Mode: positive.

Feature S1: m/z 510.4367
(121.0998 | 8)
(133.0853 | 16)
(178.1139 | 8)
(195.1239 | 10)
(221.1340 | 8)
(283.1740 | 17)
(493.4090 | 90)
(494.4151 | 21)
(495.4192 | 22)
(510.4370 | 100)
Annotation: Best ion formula, uncertain: C27H60NO7+. Another ion of the same compound would help confirm this. Eluted at 454 s.
Peak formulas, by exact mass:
  195.1239: C8H19O5+
  283.1740: C12H27O7+
  493.4090: C27H57O7+
  510.4370: C27H60NO7+ precursor

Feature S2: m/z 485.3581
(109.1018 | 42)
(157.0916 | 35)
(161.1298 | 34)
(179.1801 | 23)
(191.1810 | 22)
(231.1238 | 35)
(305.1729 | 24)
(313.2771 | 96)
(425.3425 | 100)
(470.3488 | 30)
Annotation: The ion is C31H49O4+. A better scan would help confirm this. Much of the strong signal is not assigned to this ion. Eluted at 452 s.

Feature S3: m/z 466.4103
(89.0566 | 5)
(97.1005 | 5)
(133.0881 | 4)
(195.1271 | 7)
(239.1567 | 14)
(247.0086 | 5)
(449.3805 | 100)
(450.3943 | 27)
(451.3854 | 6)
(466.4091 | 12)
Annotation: Best ion formula, uncertain: C25H56NO6+. Another ion of the same compound would help confirm this. Eluted at 454 s.
Peak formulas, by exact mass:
  97.1005: C7H13+
  449.3805: C25H53O6+
  466.4091: C25H56NO6+ precursor

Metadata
Organism or sample type: Homo sapiens
Mass spectrometer: maXis
Preparation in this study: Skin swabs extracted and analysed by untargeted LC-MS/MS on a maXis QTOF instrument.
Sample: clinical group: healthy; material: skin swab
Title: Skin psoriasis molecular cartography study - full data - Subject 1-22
Tags: Skin, Psoriasis
